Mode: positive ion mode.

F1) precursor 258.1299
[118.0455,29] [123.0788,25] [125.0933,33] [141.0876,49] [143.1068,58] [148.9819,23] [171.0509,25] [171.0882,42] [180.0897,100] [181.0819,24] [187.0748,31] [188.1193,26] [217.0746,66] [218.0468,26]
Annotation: By mass alone: 143.1068 C8H15O2+. No confident formula. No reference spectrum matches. Observed at 0.9 min.

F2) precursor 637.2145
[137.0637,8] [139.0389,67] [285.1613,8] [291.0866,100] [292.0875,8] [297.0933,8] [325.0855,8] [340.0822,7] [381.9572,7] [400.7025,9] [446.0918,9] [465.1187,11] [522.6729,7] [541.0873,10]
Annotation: By mass alone: 139.0389 C7H7O3+. No confident formula. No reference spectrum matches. Observed at 1.6 min.

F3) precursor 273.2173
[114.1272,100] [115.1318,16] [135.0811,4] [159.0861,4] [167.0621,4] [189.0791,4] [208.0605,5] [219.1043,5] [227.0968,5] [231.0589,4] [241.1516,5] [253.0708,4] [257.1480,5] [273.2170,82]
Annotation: By mass alone: 114.1272 C7H16N+. Formula candidates: C14H29N2O3+ (28% of fragment height). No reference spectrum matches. Observed at 2.4 min.

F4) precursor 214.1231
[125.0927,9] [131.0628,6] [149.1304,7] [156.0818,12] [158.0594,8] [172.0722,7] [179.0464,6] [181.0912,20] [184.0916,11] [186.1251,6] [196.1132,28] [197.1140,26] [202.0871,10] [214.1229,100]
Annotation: Ion formula probably C14H16NO+. Observed at 4.3 min.

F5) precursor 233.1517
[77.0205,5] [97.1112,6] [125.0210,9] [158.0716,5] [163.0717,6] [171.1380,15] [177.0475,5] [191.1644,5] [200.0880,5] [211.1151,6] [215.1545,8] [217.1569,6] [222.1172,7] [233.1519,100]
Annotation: By mass alone: 171.1380 C10H19O2+. No confident formula. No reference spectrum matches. Observed at 4.6 min.

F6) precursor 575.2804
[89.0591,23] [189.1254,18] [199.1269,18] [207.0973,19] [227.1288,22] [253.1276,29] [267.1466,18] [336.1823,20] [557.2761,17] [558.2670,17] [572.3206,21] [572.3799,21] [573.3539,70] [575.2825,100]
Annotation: By mass alone: 89.0591 C4H9O2+. Possible markers: 89.0591 (polyethylene glycol unit). No confident formula. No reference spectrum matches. Observed at 5.5 min.

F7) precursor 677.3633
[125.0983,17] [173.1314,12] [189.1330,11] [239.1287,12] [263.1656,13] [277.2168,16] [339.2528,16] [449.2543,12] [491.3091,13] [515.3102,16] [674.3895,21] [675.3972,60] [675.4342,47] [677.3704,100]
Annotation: Precursor loses C6H10O5 to 515.3102. No confident formula. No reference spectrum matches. Observed at 5.6 min.

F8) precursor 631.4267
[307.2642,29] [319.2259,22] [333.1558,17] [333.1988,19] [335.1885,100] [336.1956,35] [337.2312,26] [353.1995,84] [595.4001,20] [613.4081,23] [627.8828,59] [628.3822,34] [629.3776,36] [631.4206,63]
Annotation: No confident formula. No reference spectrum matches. Observed at 5.7 min.
